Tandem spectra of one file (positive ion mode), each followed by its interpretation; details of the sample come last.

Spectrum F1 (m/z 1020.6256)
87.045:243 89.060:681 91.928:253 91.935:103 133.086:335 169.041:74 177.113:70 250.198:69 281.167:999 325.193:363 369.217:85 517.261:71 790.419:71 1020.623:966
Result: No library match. No confident formula. Low-mass fragments fit 89.060 C4H9O2+, 87.045 C4H7O2+. RT = 183 s

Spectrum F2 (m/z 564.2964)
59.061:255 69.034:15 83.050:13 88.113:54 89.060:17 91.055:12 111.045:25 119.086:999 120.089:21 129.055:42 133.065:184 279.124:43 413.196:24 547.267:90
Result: Tentative composition C33H42NO7+. (p = 0.60). RT = 186 s.
Peaks:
  119.086: C9H11+
  129.055: C6H9O3+
  133.065: C9H9O+
  279.124: C15H19O5+
  547.267: C33H39O7+ (loss of NH3)

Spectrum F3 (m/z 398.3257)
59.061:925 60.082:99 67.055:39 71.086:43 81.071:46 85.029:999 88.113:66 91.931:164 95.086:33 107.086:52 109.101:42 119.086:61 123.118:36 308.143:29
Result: Composition C23H44NO4+; not identified further. RT = 189 s

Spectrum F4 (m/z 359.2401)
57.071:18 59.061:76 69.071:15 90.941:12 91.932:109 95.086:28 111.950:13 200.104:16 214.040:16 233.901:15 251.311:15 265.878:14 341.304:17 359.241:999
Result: Composition C17H36NaO6+; not identified further. This ion alone may not settle the call. RT = 194 s

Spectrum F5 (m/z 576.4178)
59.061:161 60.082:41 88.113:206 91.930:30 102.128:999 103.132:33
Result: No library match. No confident formula. Low-mass fragments fit 102.128 C6H16N+, 88.113 C5H14N+, 59.061 C2H7N2+. RT = 210 s

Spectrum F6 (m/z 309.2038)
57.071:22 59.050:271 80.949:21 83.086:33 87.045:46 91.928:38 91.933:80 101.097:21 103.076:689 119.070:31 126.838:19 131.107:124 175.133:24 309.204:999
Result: Likely 2,2,4-Trimethyl-1,3-pentadienol diisobutyrate, CC(C)C(=O)OCC(C)(C)C(OC(=O)C(C)C)C(C)C (C16H30O4, [M+Na]+). This ion alone may not settle the call. (p = 0.86). RT = 217 s.
Peaks:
  59.050: C3H7O+
  83.086: C6H11+
  87.045: C4H7O2+ from *OC(=O)C(C)C
  103.076: C5H11O2+ from *COC(=O)C(C)C
  119.070: C5H11O3+
  131.107: C7H15O2+
  309.204: C16H30NaO4+ (precursor)

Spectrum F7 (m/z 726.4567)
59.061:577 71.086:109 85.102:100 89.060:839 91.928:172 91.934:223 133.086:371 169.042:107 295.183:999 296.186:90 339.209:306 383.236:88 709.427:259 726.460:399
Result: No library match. Tentative formulas, best first: C37H64N3O11+ (81% of fragment height). Low-mass fragments fit 89.060 C4H9O2+, 85.102 C6H13+, 71.086 C5H11+, 59.061 C2H7N2+. RT = 220 s

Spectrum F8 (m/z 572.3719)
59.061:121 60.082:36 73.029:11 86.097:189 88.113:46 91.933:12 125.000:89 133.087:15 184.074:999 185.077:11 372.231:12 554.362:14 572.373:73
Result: Likely the lipid LPC 22:4 (C30H54NO7P, [M+H]+). (p = 0.89). RT = 223 s.
Peaks:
  86.097: C5H12N+
  88.113: C5H14N+
  125.000: C2H6O4P+
  184.074: C5H15NO4P+
  572.373: C30H55NO7P+ (precursor)

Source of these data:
Species: Homo sapiens
MS platform: Q-Exactive
Preparation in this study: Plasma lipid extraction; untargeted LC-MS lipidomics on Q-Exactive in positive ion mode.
Material: plasma
Clinical group: early-stage lung cancer
Method: positive mode LC-MS, Q-Exactive
Study: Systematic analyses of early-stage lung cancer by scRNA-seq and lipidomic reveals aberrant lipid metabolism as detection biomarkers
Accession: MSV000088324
